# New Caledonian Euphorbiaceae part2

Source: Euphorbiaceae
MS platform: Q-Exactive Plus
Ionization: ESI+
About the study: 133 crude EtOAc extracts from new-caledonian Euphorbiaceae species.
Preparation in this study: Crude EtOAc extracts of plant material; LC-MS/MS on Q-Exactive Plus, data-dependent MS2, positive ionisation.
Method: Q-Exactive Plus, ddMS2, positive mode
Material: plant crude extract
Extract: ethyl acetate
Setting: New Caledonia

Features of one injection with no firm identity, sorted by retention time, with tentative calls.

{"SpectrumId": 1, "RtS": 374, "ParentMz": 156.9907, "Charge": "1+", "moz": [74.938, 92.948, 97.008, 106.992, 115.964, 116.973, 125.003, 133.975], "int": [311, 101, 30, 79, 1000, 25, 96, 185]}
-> Reads as inorganic or metal-containing ion. (p = 0.80)

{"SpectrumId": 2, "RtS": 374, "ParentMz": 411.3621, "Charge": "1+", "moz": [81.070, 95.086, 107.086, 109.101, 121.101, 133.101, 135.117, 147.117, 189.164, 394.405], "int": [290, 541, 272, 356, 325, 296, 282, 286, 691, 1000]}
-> Low-mass fragments fit 147.117 C11H15+, 135.117 C10H15+, 109.101 C8H13+, 107.086 C8H11+, 95.086 C7H11+, 81.070 C6H9+.

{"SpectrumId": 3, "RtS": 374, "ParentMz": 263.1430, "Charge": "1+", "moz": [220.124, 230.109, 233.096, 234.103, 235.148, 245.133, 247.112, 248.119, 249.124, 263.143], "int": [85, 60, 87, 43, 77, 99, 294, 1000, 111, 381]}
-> Unknown.

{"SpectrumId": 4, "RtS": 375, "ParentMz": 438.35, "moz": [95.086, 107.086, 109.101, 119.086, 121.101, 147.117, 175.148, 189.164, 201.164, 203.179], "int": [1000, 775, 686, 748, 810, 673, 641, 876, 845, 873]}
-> Low-mass fragments fit 147.117 C11H15+, 119.086 C9H11+, 109.101 C8H13+, 107.086 C8H11+, 95.086 C7H11+.

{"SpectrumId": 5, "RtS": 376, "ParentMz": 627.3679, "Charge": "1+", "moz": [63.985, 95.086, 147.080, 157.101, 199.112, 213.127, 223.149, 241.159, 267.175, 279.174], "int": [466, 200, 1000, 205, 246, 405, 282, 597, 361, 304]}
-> Low-mass fragments fit 157.101 C12H13+, 95.086 C7H11+.

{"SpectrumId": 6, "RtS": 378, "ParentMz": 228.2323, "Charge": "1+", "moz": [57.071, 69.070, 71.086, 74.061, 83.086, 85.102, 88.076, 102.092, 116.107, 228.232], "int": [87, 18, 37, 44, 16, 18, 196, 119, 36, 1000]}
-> Low-mass fragments fit 116.107 C6H14NO+, 102.092 C5H12NO+, 88.076 C4H10NO+, 85.102 C6H13+, 83.086 C6H11+, 74.061 C3H8NO+, 71.086 C5H11+, 69.070 C5H9+.

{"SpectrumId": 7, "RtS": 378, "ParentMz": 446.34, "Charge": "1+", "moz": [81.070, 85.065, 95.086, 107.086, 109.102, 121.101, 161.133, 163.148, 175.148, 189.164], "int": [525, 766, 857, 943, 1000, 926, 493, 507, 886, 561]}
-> Low-mass fragments fit 163.148 C12H19+, 161.133 C12H17+, 109.102 C8H13+, 107.086 C8H11+, 95.086 C7H11+, 85.065 C5H9O+, 81.070 C6H9+.

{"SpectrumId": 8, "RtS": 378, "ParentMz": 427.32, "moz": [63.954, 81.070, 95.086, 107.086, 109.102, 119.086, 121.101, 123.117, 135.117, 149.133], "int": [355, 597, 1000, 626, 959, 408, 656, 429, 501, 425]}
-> Low-mass fragments fit 149.133 C11H17+, 135.117 C10H15+, 123.117 C9H15+, 119.086 C9H11+, 109.102 C8H13+, 107.086 C8H11+, 95.086 C7H11+, 81.070 C6H9+.

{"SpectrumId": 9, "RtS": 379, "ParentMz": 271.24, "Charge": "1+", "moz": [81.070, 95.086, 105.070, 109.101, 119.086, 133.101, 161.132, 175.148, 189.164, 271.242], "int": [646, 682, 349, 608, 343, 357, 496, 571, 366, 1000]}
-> Low-mass fragments fit 109.101 C8H13+, 95.086 C7H11+, 81.070 C6H9+.

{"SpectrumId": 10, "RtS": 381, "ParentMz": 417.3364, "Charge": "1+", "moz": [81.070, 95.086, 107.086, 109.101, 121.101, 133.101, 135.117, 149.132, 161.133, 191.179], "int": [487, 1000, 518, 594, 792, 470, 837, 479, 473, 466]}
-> Low-mass fragments fit 161.133 C12H17+, 149.132 C11H17+, 135.117 C10H15+, 109.101 C8H13+, 107.086 C8H11+, 95.086 C7H11+, 81.070 C6H9+.

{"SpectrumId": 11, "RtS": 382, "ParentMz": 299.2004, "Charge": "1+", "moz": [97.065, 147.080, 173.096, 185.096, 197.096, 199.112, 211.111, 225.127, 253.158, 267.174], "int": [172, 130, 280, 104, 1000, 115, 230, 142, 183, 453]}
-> Low-mass fragments fit 97.065 C6H9O+.

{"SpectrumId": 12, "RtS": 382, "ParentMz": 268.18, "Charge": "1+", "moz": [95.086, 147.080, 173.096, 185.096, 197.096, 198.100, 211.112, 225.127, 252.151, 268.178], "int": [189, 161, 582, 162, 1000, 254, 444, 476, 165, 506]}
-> Low-mass fragments fit 95.086 C7H11+.

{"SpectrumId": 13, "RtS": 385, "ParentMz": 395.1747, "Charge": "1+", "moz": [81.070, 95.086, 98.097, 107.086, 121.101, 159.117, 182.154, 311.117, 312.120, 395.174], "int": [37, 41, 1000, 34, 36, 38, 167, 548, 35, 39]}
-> Low-mass fragments fit 98.097 C6H12N+.

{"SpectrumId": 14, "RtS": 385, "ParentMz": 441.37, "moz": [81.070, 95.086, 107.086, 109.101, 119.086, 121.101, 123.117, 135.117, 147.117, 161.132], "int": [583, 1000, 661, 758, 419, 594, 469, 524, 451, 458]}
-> Low-mass fragments fit 161.132 C12H17+, 147.117 C11H15+, 135.117 C10H15+, 123.117 C9H15+, 119.086 C9H11+, 109.101 C8H13+, 107.086 C8H11+, 95.086 C7H11+, 81.070 C6H9+.

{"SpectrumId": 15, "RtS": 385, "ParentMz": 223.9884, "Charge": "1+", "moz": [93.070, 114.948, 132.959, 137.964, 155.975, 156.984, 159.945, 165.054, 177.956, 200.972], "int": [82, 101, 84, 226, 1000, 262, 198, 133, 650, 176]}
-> Reads as inorganic or metal-containing ion. (p = 0.80)

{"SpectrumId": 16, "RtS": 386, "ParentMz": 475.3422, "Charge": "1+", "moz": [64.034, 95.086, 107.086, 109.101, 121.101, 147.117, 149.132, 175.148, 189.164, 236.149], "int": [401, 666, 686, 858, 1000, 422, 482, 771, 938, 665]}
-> Low-mass fragments fit 149.132 C11H17+, 147.117 C11H15+, 109.101 C8H13+, 107.086 C8H11+, 95.086 C7H11+.

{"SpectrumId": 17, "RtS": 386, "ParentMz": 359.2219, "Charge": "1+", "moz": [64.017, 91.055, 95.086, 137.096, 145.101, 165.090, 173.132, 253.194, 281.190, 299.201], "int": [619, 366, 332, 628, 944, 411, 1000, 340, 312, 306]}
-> Low-mass fragments fit 173.132 C13H17+, 145.101 C11H13+, 137.096 C9H13O+, 95.086 C7H11+, 91.055 C7H7+. Commonly read as 91.055 (benzyl or tropylium), though other structures fit.

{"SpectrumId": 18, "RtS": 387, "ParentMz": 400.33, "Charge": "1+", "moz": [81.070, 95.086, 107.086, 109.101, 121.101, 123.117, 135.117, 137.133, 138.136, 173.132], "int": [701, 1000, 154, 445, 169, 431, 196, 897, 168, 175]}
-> Ion formula C27H43O2+; adduct and structure open. What was isolated is the M+1 isotope of that ion. (p = 0.91)

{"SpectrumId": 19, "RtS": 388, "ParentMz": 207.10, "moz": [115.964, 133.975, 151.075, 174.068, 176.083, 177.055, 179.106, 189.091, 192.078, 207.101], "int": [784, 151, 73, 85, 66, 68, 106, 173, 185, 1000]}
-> Unknown.

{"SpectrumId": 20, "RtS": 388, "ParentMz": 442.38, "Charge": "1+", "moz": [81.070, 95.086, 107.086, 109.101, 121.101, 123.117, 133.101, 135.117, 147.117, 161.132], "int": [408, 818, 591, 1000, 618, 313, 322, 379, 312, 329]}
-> Low-mass fragments fit 161.132 C12H17+, 147.117 C11H15+, 135.117 C10H15+, 123.117 C9H15+, 109.101 C8H13+, 107.086 C8H11+, 95.086 C7H11+, 81.070 C6H9+.

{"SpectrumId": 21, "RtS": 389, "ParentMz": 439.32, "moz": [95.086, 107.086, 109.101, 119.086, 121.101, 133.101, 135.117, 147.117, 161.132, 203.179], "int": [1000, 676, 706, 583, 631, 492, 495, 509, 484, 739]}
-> Low-mass fragments fit 161.132 C12H17+, 147.117 C11H15+, 135.117 C10H15+, 119.086 C9H11+, 109.101 C8H13+, 107.086 C8H11+, 95.086 C7H11+.

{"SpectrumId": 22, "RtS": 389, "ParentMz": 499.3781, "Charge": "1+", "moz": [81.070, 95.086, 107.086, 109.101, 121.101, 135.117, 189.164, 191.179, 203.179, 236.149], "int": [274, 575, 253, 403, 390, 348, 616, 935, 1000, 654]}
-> Low-mass fragments fit 135.117 C10H15+, 109.101 C8H13+, 107.086 C8H11+, 95.086 C7H11+, 81.070 C6H9+.

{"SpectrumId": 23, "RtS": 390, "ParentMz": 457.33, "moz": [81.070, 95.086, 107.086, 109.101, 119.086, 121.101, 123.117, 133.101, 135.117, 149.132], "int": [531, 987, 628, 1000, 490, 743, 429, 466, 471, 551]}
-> Low-mass fragments fit 149.132 C11H17+, 135.117 C10H15+, 123.117 C9H15+, 119.086 C9H11+, 109.101 C8H13+, 107.086 C8H11+, 95.086 C7H11+, 81.070 C6H9+.

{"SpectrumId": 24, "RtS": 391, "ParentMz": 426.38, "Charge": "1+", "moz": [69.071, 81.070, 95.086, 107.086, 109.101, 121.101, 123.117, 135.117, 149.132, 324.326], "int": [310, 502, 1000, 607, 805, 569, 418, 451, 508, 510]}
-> Tentative composition C30H49O+. What was isolated is the M+1 isotope of that ion. (p = 0.71)

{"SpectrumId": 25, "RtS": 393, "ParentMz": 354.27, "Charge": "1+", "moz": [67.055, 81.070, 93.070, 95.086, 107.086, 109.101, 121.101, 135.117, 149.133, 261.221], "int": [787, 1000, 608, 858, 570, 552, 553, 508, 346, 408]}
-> Low-mass fragments fit 149.133 C11H17+, 135.117 C10H15+, 109.101 C8H13+, 107.086 C8H11+, 95.086 C7H11+, 93.070 C7H9+, 81.070 C6H9+.

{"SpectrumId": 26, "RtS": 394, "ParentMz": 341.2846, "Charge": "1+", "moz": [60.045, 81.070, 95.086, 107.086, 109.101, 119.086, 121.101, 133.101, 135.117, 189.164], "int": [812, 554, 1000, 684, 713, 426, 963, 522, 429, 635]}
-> Low-mass fragments fit 135.117 C10H15+, 119.086 C9H11+, 109.101 C8H13+, 107.086 C8H11+, 95.086 C7H11+, 81.070 C6H9+.

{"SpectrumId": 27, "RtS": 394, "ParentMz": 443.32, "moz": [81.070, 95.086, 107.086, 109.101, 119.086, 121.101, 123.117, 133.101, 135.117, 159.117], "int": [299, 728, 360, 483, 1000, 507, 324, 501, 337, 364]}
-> Low-mass fragments fit 159.117 C12H15+, 135.117 C10H15+, 123.117 C9H15+, 119.086 C9H11+, 109.101 C8H13+, 107.086 C8H11+, 95.086 C7H11+, 81.070 C6H9+.

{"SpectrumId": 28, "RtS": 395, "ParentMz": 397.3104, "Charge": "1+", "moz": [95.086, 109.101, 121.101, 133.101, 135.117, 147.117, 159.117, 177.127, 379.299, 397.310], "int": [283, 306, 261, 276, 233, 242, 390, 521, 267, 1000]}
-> Low-mass fragments fit 159.117 C12H15+, 147.117 C11H15+, 135.117 C10H15+, 109.101 C8H13+, 95.086 C7H11+.

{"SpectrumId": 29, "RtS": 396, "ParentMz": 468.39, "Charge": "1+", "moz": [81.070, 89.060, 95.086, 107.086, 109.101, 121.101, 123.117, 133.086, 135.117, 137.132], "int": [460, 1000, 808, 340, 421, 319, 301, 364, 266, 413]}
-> Low-mass fragments fit 137.132 C10H17+, 135.117 C10H15+, 123.117 C9H15+, 109.101 C8H13+, 107.086 C8H11+, 95.086 C7H11+, 89.060 C4H9O2+, 81.070 C6H9+. Commonly read as 89.060 (polyethylene glycol unit), though other structures fit.

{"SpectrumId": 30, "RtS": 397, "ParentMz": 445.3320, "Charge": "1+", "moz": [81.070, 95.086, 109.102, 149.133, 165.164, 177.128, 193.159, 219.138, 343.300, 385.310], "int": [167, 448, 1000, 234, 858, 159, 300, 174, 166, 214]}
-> Low-mass fragments fit 165.164 C12H21+, 149.133 C11H17+, 109.102 C8H13+, 95.086 C7H11+, 81.070 C6H9+.

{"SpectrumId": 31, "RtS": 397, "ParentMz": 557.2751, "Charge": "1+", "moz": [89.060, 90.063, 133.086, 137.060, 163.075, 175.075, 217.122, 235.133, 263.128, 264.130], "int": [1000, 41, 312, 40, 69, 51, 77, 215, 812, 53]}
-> Low-mass fragments fit 89.060 C4H9O2+. Commonly read as 89.060 (polyethylene glycol unit), though other structures fit.

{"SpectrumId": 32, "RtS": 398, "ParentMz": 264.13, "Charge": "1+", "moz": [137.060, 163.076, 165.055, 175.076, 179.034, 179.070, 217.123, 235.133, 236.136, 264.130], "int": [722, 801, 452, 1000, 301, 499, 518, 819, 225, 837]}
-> Probably not a sample metabolite as such: calcium adduct ion, CaC10H26NO2S+. (p = 0.56)

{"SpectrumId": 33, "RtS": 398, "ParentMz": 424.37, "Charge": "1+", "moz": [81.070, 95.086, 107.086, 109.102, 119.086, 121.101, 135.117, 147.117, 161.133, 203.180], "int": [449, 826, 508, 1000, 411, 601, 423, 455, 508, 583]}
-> Low-mass fragments fit 161.133 C12H17+, 147.117 C11H15+, 135.117 C10H15+, 119.086 C9H11+, 109.102 C8H13+, 107.086 C8H11+, 95.086 C7H11+, 81.070 C6H9+.

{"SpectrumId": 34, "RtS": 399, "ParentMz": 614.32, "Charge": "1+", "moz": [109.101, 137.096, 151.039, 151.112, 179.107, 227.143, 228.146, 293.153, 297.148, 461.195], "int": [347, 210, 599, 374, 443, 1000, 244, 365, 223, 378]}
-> Low-mass fragments fit 151.112 C10H15O+, 137.096 C9H13O+, 109.101 C8H13+.
